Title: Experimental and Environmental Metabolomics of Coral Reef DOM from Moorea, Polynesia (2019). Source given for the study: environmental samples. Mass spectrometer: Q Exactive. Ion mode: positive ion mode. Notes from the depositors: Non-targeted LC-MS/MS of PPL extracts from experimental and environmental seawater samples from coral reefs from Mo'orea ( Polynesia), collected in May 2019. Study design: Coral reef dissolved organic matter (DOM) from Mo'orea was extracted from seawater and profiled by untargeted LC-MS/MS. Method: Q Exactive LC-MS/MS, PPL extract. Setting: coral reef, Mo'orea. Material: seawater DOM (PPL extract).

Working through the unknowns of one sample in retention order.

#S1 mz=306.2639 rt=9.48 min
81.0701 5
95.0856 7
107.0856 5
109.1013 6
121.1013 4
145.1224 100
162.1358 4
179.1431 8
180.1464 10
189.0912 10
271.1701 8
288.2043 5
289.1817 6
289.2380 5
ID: Tentative composition C16H36NO4+. A better scan would help confirm this.
Peak assignments: 81.0701 C6H9+ | 95.0856 C7H11+ | 107.0856 C8H11+ | 109.1013 C8H13+ | 145.1224 C8H17O2+ | 289.2380 C16H33O4+ (loss of NH3)

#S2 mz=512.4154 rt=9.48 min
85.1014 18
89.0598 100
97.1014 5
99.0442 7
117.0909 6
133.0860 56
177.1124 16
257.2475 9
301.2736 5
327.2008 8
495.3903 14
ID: [M+NH4]+ of C26H54O8; a weak lead is Dodecylheptaglycol, CCCCCCCCCCCCOCCOCCOCCOCCOCCOCCOCCO or something close to it. Class: Organooxygen compounds.
Peak assignments: 85.1014 C6H13+ | 89.0598 C4H9O2+ | 97.1014 C7H13+ | 99.0442 C5H7O2+ | 117.0909 C6H13O2+ | 133.0860 C6H13O3+ | 177.1124 C8H17O4+ | 257.2475 C16H33O2+ | 327.2008 C14H31O8+ | 495.3903 C26H55O8+ (loss of NH3)
Ranked candidates for C26H54O8 [M+NH4]+: 0.68 Dodecylheptaglycol, CCCCCCCCCCCCOCCOCCOCCOCCOCCOCCOCCO | 0.32 none of these

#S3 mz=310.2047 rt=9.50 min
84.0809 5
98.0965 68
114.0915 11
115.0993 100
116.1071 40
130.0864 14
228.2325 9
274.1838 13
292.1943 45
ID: C14H32NO4S+; most likely C14H31NO4S as [M+H]+. No structure assigned.
Peak assignments: 84.0809 C5H10N+ | 98.0965 C6H12N+ | 114.0915 C6H12NO+ | 116.1071 C6H14NO+ | 130.0864 C6H12NO2+ | 228.2325 C14H30NO+ (loss of H2O3S) | 274.1838 C14H28NO2S+ (loss of 2 H2O) | 292.1943 C14H30NO3S+ (loss of H2O)

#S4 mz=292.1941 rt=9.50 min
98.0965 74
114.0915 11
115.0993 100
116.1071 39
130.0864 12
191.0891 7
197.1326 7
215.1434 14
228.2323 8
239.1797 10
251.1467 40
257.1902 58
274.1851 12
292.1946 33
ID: [M+H]+ of C14H29NO3S; a weak lead is 2,6-dimethyl-4-octylsulfonylmorpholine, CCCCCCCCS(=O)(=O)N1CC(C)OC(C)C1 or something close to it.
Peak assignments: 98.0965 C6H12N+ | 114.0915 C6H12NO+ | 116.1071 C6H14NO+ | 130.0864 C6H12NO2+ | 228.2323 C14H30NO+ (loss of O2S) | 292.1946 C14H30NO3S+ precursor
Ranked candidates for C14H29NO3S [M+H]+: 0.35 2,6-dimethyl-4-octylsulfonylmorpholine, CCCCCCCCS(=O)(=O)N1CC(C)OC(C)C1 | 0.65 none of these

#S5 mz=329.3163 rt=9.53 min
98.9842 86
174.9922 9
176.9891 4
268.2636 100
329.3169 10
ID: [M+H]+ of C19H40N2O2; a weak lead is N,N-dimethyl-3-(tetradecanoylamino)propan-1-amine oxide, CCCCCCCCCCCCCC(=O)NCCC[N+](C)(C)[O-] or something close to it. Class: Fatty Acyls.
Peak assignments: 268.2636 C17H34NO+ (loss of C2H7NO) | 329.3169 C19H41N2O2+ precursor
Ranked candidates for C19H40N2O2 [M+H]+: 0.56 N,N-dimethyl-3-(tetradecanoylamino)propan-1-amine oxide, CCCCCCCCCCCCCC(=O)NCCC[N+](C)(C)[O-] | 0.44 none of these

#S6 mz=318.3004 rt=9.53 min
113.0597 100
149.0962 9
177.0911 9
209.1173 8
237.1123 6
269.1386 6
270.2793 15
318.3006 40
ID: Tentative composition C18H40NO3+.
Peak assignments: 113.0597 C6H9O2+ | 270.2793 C17H36NO+ (loss of CH4O2) | 318.3006 C18H40NO3+ precursor

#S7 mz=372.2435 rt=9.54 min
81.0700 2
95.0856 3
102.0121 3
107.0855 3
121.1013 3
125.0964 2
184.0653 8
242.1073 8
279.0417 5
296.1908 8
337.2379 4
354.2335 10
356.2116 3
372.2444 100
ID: Losses from the precursor: H2O to 354.2335. By mass alone: 125.0964 C8H13O+, 107.0855 C8H11+, 95.0856 C7H11+, 81.0700 C6H9+. No confident formula. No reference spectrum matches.

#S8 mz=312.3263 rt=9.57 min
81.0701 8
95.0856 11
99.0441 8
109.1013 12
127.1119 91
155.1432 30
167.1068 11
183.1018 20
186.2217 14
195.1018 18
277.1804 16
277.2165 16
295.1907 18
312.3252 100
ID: Tentative composition C20H42NO+. Possibly formed in the source.
Peak assignments: 81.0701 C6H9+ | 95.0856 C7H11+ | 109.1013 C8H13+ | 127.1119 C8H15O+ | 155.1432 C10H19O+ | 186.2217 C12H28N+ | 312.3252 C20H42NO+ precursor

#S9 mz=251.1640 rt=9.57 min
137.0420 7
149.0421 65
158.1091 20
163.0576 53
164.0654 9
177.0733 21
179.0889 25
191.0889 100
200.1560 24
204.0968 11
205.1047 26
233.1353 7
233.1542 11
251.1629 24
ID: Tentative composition C15H23O3+. A better scan would help confirm this. Much of the strong signal is not assigned to this ion.

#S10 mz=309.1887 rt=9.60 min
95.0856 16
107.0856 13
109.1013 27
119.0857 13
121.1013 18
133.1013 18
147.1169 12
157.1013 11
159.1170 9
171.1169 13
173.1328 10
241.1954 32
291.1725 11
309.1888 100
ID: By mass alone: 173.1328 C13H17+, 159.1170 C12H15+, 147.1169 C11H15+, 133.1013 C10H13+, 119.0857 C9H11+, 109.1013 C8H13+, 107.0856 C8H11+, 95.0856 C7H11+. Candidate ion formulas, none certain: C18H29O2S+, score 0.33. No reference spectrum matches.

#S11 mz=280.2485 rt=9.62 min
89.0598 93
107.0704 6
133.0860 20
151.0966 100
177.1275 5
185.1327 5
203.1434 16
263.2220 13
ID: [M+NH4]+ of C14H30O4; a weak lead is 2-[2-(2-octoxyethoxy)ethoxy]ethanol, CCCCCCCCOCCOCCOCCO or something close to it. Class: Organooxygen compounds.
Peak assignments: 107.0704 C4H11O3+ | 151.0966 C6H15O4+ | 263.2220 C14H31O4+ (loss of NH3)
Ranked candidates for C14H30O4 [M+NH4]+: 0.43 2-[2-(2-octoxyethoxy)ethoxy]ethanol, CCCCCCCCOCCOCCOCCO | 0.57 none of these

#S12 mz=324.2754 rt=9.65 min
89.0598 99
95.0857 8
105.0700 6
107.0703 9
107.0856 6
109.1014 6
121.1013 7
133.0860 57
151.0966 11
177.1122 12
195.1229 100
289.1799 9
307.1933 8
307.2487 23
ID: Losses from the precursor: NH3 to 307.2487. By mass alone: 151.0966 C6H15O4+, 109.1014 C8H13+, 107.0856 C8H11+, 107.0703 C4H11O3+, 105.0700 C8H9+, 95.0857 C7H11+, 89.0598 C4H9O2+. Commonly read as 89.0598 (polyethylene glycol unit), though other structures fit. No confident formula. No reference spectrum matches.

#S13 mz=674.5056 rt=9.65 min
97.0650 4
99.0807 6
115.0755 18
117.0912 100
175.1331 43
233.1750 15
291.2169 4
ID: Likely PPG (11), CC(O)COC(C)COC(C)COC(C)COC(C)COC(C)COC(C)COC(C)COC(C)COC(C)COC(C)CO (C33H68O12, [M+NH4]+). Class: Organooxygen compounds.
Peak assignments: 97.0650 C6H9O+ | 99.0807 C6H11O+ | 115.0755 C6H11O2+ | 117.0912 C6H13O2+ | 175.1331 C9H19O3+ | 233.1750 C12H25O4+ | 291.2169 C15H31O5+
Ranked candidates for C33H68O12 [M+NH4]+: 0.71 PPG (11), CC(O)COC(C)COC(C)COC(C)COC(C)COC(C)COC(C)COC(C)COC(C)COC(C)COC(C)CO | 0.29 none of these

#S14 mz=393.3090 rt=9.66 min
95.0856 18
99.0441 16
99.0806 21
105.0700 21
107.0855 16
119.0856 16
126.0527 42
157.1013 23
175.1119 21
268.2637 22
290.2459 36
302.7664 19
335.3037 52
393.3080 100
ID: [M+Na]+ of C21H42N2O3; a weak lead is Myristamidopropyl betaine, CCCCCCCCCCCCCC(=O)NCCC[N+](C)(C)CC(=O)[O-] or something close to it. Class: Carboxylic acids and derivatives.
Peak assignments: 95.0856 C7H11+ | 99.0441 C5H7O2+ | 99.0806 C6H11O+ | 105.0700 C8H9+ | 107.0855 C8H11+ | 119.0856 C9H11+ | 126.0527 C4H9NNaO2+ | 157.1013 C12H13+ | 175.1119 C12H15O+ | 268.2637 C17H34NO+ | 290.2459 C17H33NNaO+ | 335.3037 C19H40N2NaO+ (loss of C2H2O2) | 393.3080 C21H42N2NaO3+ precursor
Ranked candidates for C21H42N2O3 [M+Na]+: 0.63 Myristamidopropyl betaine, CCCCCCCCCCCCCC(=O)NCCC[N+](C)(C)CC(=O)[O-] | 0.37 none of these

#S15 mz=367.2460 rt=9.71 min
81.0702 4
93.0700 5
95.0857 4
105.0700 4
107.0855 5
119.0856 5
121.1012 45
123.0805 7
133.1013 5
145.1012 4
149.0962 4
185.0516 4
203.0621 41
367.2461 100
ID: C19H36NaO5+; most likely C19H36O5 as [M+Na]+. No structure assigned. Another ion of the same compound would help confirm this.
Peak assignments: 81.0702 C6H9+ | 93.0700 C7H9+ | 95.0857 C7H11+ | 105.0700 C8H9+ | 107.0855 C8H11+ | 119.0856 C9H11+ | 133.1013 C10H13+ | 145.1012 C11H13+ | 149.0962 C10H13O+ | 367.2461 C19H36NaO5+ precursor

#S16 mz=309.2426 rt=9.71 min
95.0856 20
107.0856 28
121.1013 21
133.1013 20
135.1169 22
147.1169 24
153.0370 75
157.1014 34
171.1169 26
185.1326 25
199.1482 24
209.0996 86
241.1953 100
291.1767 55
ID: C19H33O3+; most likely C19H32O3 as [M+H]+. No structure assigned.
Peak assignments: 95.0856 C7H11+ | 107.0856 C8H11+ | 133.1013 C10H13+ | 135.1169 C10H15+ | 147.1169 C11H15+ | 157.1014 C12H13+ | 241.1953 C18H25+ (loss of CH8O3)

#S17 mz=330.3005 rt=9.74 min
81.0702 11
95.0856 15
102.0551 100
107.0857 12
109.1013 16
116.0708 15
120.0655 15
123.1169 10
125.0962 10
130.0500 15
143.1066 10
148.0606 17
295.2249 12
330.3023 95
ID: [M+H]+ of C19H39NO3; a weak lead is CCCCCCCCCCCCCCCNC(C(=O)O)C(C)O or something close to it. A better scan would help confirm this.
Peak assignments: 81.0702 C6H9+ | 95.0856 C7H11+ | 102.0551 C4H8NO2+ | 107.0857 C8H11+ | 109.1013 C8H13+ | 116.0708 C5H10NO2+ | 120.0655 C4H10NO3+ | 123.1169 C9H15+ | 125.0962 C8H13O+ | 143.1066 C8H15O2+ | 330.3023 C19H40NO3+ precursor
Ranked candidates for C19H39NO3 [M+H]+: 0.35 CCCCCCCCCCCCCCCNC(C(=O)O)C(C)O | 0.65 none of these

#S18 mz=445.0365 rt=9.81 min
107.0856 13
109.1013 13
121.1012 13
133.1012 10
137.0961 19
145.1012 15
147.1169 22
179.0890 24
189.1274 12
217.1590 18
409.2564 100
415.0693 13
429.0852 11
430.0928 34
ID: By mass alone: 147.1169 C11H15+, 145.1012 C11H13+, 137.0961 C9H13O+, 133.1012 C10H13+, 109.1013 C8H13+, 107.0856 C8H11+. No confident formula. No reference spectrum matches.

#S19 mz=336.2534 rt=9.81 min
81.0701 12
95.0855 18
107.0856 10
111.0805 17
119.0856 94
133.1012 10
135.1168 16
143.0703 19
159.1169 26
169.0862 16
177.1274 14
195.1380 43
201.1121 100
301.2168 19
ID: Tentative composition C20H34NO3+.
Peak assignments: 81.0701 C6H9+ | 95.0855 C7H11+ | 107.0856 C8H11+ | 111.0805 C7H11O+ | 119.0856 C9H11+ | 133.1012 C10H13+ | 135.1168 C10H15+ | 143.0703 C7H11O3+ | 159.1169 C12H15+ | 169.0862 C9H13O3+ | 177.1274 C12H17O+ | 195.1380 C12H19O2+ | 301.2168 C20H29O2+ (loss of H2O + NH3)

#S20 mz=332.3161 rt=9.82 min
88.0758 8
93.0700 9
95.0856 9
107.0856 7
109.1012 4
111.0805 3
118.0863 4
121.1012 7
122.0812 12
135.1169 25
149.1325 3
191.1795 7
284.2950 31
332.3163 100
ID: Tentative composition C19H42NO3+. A better scan would help confirm this.
Peak assignments: 88.0758 C4H10NO+ | 93.0700 C7H9+ | 95.0856 C7H11+ | 107.0856 C8H11+ | 109.1012 C8H13+ | 111.0805 C7H11O+ | 118.0863 C5H12NO2+ | 122.0812 C4H12NO3+ | 135.1169 C10H15+ | 149.1325 C11H17+ | 284.2950 C18H38NO+ (loss of CH4O2) | 332.3163 C19H42NO3+ precursor

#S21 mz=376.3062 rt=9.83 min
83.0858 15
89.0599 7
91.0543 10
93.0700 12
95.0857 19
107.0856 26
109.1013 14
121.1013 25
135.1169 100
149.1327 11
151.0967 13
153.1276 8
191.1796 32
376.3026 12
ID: C20H42NO5+; most likely C20H38O5 as [M+NH4]+. No structure assigned.
Peak assignments: 83.0858 C6H11+ | 91.0543 C7H7+ | 93.0700 C7H9+ | 95.0857 C7H11+ | 107.0856 C8H11+ | 109.1013 C8H13+ | 135.1169 C10H15+ | 149.1327 C11H17+ | 151.0967 C6H15O4+ | 153.1276 C10H17O+ | 191.1796 C14H23+ | 376.3026 C20H42NO5+ precursor

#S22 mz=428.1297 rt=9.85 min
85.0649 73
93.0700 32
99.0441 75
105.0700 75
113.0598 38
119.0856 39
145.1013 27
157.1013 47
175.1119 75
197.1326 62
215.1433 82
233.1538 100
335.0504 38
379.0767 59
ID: Candidate ion formulas, none certain: C17H22N3O10+, score 0.77. Top candidate: [M+H]+ of C17H21N3O10. If C17H22N3O10+: assigned ions: 379.0767 C16H15N2O9+, 335.0504 C14H11N2O8+, 233.1538 C15H21O2+, 215.1433 C15H19O+, 197.1326 C15H17+, 175.1119 C12H15O+, 157.1013 C12H13+, 145.1013 C11H13+, 119.0856 C9H11+, 113.0598 C6H9O2+, 105.0700 C8H9+, 99.0441 C5H7O2+, 93.0700 C7H9+, 85.0649 C5H9O+. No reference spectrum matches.

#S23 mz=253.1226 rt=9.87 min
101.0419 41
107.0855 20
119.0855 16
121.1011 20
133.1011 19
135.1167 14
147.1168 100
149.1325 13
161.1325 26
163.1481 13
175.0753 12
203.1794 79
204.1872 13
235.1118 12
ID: C17H17O2+; most likely C17H16O2 as [M+H]+. No structure assigned.

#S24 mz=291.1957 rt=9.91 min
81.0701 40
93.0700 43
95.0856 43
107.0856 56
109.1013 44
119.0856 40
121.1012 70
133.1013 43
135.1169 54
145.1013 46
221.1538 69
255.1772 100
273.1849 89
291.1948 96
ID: The ion is C18H27O3+.
Peak assignments: 81.0701 C6H9+ | 93.0700 C7H9+ | 95.0856 C7H11+ | 107.0856 C8H11+ | 109.1013 C8H13+ | 119.0856 C9H11+ | 133.1013 C10H13+ | 135.1169 C10H15+ | 145.1013 C11H13+ | 221.1538 C14H21O2+ (loss of C4H6O) | 273.1849 C18H25O2+ (loss of H2O) | 291.1948 C18H27O3+ precursor
Ranked candidates for C18H26O3 [M+H]+: 0.19 15,16-bisnor-13-oxo-8(17),11Elabdadien-19-oic acid, C=C1CCC2C(C)(C(=O)O)CCCC2(C)C1C=CC(C)=O | 0.03 CC(C=O)=CCCC(C)CC=CC=CC1CC(=O)OC1C | 0.78 none of these

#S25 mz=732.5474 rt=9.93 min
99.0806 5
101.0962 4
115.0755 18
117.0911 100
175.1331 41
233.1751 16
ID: Likely PPG (12), CC(O)COC(C)COC(C)COC(C)COC(C)COC(C)COC(C)COC(C)COC(C)COC(C)COC(C)COC(C)CO (C36H74O13, [M+NH4]+). Class: Organooxygen compounds.
Peak assignments: 99.0806 C6H11O+ | 101.0962 C6H13O+ | 115.0755 C6H11O2+ | 117.0911 C6H13O2+ | 175.1331 C9H19O3+ | 233.1751 C12H25O4+
Ranked candidates for C36H74O13 [M+NH4]+: 0.89 PPG (12), CC(O)COC(C)COC(C)COC(C)COC(C)COC(C)COC(C)COC(C)COC(C)COC(C)COC(C)COC(C)CO | 0.11 none of these

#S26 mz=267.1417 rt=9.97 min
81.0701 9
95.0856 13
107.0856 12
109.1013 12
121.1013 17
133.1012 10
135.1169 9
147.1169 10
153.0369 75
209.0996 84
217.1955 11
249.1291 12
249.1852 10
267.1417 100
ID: Tentative composition C15H23O2S+.
Peak assignments: 81.0701 C6H9+ | 95.0856 C7H11+ | 107.0856 C8H11+ | 109.1013 C8H13+ | 133.1012 C10H13+ | 135.1169 C10H15+ | 147.1169 C11H15+ | 153.0369 C8H9OS+ | 209.0996 C12H17OS+ (loss of C3H6O) | 267.1417 C15H23O2S+ precursor

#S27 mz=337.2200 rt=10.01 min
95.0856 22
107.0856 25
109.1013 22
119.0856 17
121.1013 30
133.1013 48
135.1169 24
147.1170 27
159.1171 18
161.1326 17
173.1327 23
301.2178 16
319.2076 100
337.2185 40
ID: Tentative composition C20H33O2S+.
Peak assignments: 95.0856 C7H11+ | 107.0856 C8H11+ | 109.1013 C8H13+ | 119.0856 C9H11+ | 133.1013 C10H13+ | 135.1169 C10H15+ | 147.1170 C11H15+ | 159.1171 C12H15+ | 161.1326 C12H17+ | 173.1327 C13H17+ | 337.2185 C20H33O2S+ precursor

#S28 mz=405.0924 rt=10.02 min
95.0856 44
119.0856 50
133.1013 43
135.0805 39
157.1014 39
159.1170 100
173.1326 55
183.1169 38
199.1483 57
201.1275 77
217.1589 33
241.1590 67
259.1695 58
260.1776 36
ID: By mass alone: 173.1326 C13H17+, 159.1170 C12H15+, 157.1014 C12H13+, 135.0805 C9H11O+, 133.1013 C10H13+, 119.0856 C9H11+, 95.0856 C7H11+. Candidate ion formulas, none certain: C18H22BrN4O2+, score 0.45. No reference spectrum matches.

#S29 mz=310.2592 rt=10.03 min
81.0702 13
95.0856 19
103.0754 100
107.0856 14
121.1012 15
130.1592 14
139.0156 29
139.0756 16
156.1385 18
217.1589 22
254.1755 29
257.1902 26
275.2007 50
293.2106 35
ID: By mass alone: 130.1592 C8H20N+, 107.0856 C8H11+, 103.0754 C5H11O2+, 95.0856 C7H11+, 81.0702 C6H9+. No confident formula. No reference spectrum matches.
